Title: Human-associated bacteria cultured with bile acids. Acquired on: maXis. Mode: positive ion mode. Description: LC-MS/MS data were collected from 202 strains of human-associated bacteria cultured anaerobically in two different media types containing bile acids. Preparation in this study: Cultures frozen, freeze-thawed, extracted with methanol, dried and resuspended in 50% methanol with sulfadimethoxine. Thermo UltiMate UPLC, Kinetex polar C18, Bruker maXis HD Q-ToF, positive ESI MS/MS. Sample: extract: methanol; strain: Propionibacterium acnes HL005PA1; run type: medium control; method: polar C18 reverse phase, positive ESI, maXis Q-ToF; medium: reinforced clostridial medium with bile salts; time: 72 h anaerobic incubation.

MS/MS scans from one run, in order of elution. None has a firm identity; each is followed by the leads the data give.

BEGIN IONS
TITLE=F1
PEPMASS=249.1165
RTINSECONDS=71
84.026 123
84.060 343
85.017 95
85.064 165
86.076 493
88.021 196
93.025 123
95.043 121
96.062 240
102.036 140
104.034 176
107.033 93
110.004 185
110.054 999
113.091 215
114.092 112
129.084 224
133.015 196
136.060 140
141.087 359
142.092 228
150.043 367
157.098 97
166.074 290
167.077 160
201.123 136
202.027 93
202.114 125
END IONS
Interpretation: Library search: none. Formula: undetermined.

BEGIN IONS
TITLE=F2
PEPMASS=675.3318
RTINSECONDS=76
102.035 28
112.068 32
129.087 45
157.088 27 C11H11N+•
197.108 25 C13H13N2+
227.089 58 C7H11N6O3+
240.085 27 C7H10N7O3+
241.073 26 C12H9N4O2+
241.116 116
242.118 67 C15H16NO2+
259.078 29
269.115 62
286.145 29 C17H20NO3+
310.116 30
358.178 26
483.246 47
500.276 31 C25H36N6O5+•
511.259 29 C20H39N4O11+
528.279 69
530.257 48
546.288 133 C22H40N7O9+
547.289 26
589.248 25 C23H37N6O12+ loss of C4H10N2
619.279 32 C24H41N7O12+•
619.320 28
658.311 203
659.306 71
675.334 999 C27H47N8O12+ precursor
END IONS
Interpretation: C27H47N8O12+; most likely C27H46N8O12 as [M+H]+. No structure assigned. A better scan would help confirm this. Confidence 0.78.
Structure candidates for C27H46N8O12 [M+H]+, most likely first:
CC(C)CC(NC(=O)C(CCC(=O)O)NC(=O)C(N)CCCN=C(N)N)C(=O)NC(CCC(=O)O)C(=O)NC(CCC(=O)O)C(=O)O, p=0.12
CCC(C)C(NC(=O)C(CCC(=O)O)NC(=O)C(N)CCCNC(=N)N)C(=O)NC(CCC(=O)O)C(=O)NC(CCC(=O)O)C(=O)O (in silico), p=0.03
not listed, p=0.85

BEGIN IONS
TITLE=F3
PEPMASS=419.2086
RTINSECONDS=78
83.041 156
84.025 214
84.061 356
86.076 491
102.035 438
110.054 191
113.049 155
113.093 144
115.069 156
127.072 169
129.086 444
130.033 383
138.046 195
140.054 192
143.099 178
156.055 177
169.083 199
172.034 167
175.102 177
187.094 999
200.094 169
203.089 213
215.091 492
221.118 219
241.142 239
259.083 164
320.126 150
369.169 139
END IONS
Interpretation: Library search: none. Formula: undetermined. Low-mass fragments fit 156.055 C9H6N3+.

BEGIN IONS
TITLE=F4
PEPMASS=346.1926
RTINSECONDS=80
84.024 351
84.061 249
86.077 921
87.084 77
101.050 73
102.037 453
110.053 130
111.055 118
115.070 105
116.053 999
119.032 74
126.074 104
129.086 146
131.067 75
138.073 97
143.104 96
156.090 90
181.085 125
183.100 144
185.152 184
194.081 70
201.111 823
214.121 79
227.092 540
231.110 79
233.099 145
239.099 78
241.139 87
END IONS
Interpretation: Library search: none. Formula: undetermined. Low-mass fragments fit 111.055 C5H7N2O+.

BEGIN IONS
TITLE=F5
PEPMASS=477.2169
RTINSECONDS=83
84.025 72
86.041 100
86.076 117
102.036 145
104.034 106 C3H6NO3+
118.069 170
136.060 89 C4H10NO4+
140.056 115 C3H10NO5+
147.058 76
159.061 154
167.066 114 C4H11N2O5+
173.117 81 C9H17O3+
183.099 544 C8H13N3O2+•
185.078 170 C4H13N2O6+
197.117 83 C11H17O3+
198.102 86 C12H12N3+
203.090 999
204.057 70
204.096 75
216.112 80 C12H14N3O+
229.109 547 C12H13N4O+
231.089 434 C11H11N4O2+
232.090 99
247.118 109
251.138 90 C13H19N2O3+
263.164 76 C16H23O3+
361.143 72
474.224 105
END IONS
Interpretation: C19H33N4O10+; most likely C19H32N4O10 as [M+H]+. No structure assigned. A better scan would help confirm this. Confidence 0.79.

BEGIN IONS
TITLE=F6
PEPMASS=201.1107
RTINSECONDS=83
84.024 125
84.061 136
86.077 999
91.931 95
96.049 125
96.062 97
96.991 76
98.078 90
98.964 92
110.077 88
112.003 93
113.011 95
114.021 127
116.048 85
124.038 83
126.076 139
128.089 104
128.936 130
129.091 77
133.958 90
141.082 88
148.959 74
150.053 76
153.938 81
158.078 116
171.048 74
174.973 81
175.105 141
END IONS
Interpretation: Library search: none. Formula: undetermined. Low-mass fragments fit 129.091 C7H13O2+.

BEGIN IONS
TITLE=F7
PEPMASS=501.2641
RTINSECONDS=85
86.040 106
86.076 398
127.068 87
150.076 122 C5H12NO4+
157.119 569
158.121 90
167.067 110
171.061 114 C3H11N2O6+
184.096 116 C9H14NO3+
185.079 106
185.115 414 C6H13N6O+
187.092 136
203.090 999
204.092 109
213.073 99 C6H9N6O3+
216.113 235 C12H14N3O+
241.074 197 C14H11NO3+•
247.094 86
256.118 124
272.111 94
279.122 188 C15H19O5+
283.083 383 C13H15O7+
285.092 92
299.126 103
299.162 246
300.110 130
317.139 133
441.195 180
END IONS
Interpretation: Best ion formula, uncertain: C21H37N6O8+. A better scan would help confirm this. Confidence 0.62.

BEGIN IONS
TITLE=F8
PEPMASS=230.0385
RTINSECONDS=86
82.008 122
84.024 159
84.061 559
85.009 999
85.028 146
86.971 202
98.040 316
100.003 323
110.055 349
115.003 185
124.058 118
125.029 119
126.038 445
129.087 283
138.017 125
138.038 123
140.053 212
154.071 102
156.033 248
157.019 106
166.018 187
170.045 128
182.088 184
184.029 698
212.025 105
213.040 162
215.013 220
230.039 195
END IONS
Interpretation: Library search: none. Formula: undetermined. Low-mass fragments fit 100.003 C3H2NO3+.

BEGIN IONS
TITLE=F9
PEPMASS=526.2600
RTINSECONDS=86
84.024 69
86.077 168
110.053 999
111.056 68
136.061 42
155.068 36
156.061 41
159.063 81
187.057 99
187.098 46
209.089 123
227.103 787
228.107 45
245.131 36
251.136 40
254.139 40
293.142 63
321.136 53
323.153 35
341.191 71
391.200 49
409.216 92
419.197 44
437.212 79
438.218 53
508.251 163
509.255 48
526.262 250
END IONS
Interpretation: Best ion formula, uncertain: C22H36N7O8+. A better scan would help confirm this.

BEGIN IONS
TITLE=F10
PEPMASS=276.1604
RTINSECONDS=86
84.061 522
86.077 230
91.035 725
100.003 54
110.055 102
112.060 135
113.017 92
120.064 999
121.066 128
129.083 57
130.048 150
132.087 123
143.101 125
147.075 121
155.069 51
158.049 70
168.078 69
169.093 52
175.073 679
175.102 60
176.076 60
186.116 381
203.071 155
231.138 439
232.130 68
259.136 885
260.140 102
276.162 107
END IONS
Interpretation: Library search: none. Formula: undetermined. Losses from the precursor: CH3NO to 231.138. Low-mass fragments fit 100.003 C3H2NO3+.

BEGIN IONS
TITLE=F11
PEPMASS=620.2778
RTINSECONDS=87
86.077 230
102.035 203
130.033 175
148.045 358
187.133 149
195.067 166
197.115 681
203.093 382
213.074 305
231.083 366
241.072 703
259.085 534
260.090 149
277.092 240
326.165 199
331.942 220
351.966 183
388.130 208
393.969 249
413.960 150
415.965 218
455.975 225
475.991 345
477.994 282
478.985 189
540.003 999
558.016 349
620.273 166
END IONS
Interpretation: Best ion formula, uncertain: C25H42N5O13+. A better scan would help confirm this.

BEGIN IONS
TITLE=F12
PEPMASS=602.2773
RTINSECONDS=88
84.025 157
84.063 155
86.076 251
128.053 143
130.031 350
145.044 146
147.061 831
155.067 152
171.061 999 C3H11N2O6+
172.068 223
187.099 205 C10H11N4+
188.090 219
189.094 173
197.082 136
256.157 187
284.164 219 C18H22NO2+
286.092 171
313.111 152
315.129 185
317.175 187
325.101 173
340.148 139
342.168 132
343.116 225
398.193 130 C18H28N3O7+
430.227 887
431.231 178
456.204 419 C14H30N7O10+
END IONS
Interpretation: C24H40N7O11+; most likely C24H39N7O11 as [M+H]+. No structure assigned. Likely class: Carboxylic acids and derivatives. A better scan would help confirm this. Confidence 0.87.

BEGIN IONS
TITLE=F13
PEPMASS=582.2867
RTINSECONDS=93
112.059 89
127.069 164
129.083 124
136.043 88
159.061 177
183.060 103
187.096 237 C9H15O4+
226.107 276
244.127 158 C5H18N5O6+
255.123 85
279.125 99 C16H15N4O+
305.165 116 C20H21N2O+
314.206 85
324.118 82 C14H18N3O6+
355.159 107
357.174 442 C10H25N6O8+
358.171 113 C14H24N5O6+
373.199 82
396.192 105 C22H26N3O4+
408.105 85 C17H18N3O9+
414.229 86
454.226 999 C15H32N7O9+
455.226 302
456.234 100
475.250 85 C19H35N6O8+
482.171 123
490.130 85
582.283 170 C25H40N7O9+ precursor
END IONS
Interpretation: Best ion formula, uncertain: C25H40N7O9+. A better scan would help confirm this. Confidence 0.71.
Structure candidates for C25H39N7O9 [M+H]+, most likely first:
CC(N)C(=O)NCC(=O)N1CCCC1C(=O)N1CC(O)CC1C(=O)NCC(=O)N1CCCC1C(=O)NC(C)C(=O)O (in silico), p=0.10
not listed, p=0.90

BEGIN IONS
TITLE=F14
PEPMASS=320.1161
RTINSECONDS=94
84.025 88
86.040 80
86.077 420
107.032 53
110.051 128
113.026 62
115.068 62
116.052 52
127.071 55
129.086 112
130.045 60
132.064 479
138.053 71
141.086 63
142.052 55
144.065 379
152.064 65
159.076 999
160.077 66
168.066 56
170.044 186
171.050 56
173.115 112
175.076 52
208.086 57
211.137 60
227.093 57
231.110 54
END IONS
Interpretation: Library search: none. Formula: undetermined. Low-mass fragments fit 168.066 C8H10NO3+, 144.065 C6H10NO3+.

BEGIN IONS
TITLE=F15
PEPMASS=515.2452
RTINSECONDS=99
84.022 166
84.062 108
86.076 194
102.037 117
113.058 120
126.041 106
127.072 141
141.086 155
148.049 414
155.067 559
166.082 108 C4H12N3O4+
169.082 460
183.106 128
186.110 588
187.094 149
205.067 149
211.096 112 C11H15O4+
212.093 133
215.125 309 C7H15N6O2+
241.067 238
249.102 118 C16H13N2O+
259.079 223 C7H11N6O5+
284.120 115 C7H18N5O7+
302.126 999 C16H18N2O4+•
303.130 265
326.138 105
347.680 104
513.276 128
END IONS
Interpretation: C21H35N6O9+; most likely C21H34N6O9 as [M+H]+. No structure assigned. A better scan would help confirm this. Confidence 0.88.
Structure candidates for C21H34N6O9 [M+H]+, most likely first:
CC(C)C(NC(=O)C(N)CC(N)=O)C(=O)N1CCCC1C(=O)NCC(=O)NC(CCC(=O)O)C(=O)O (in silico), p=0.11
not listed, p=0.89
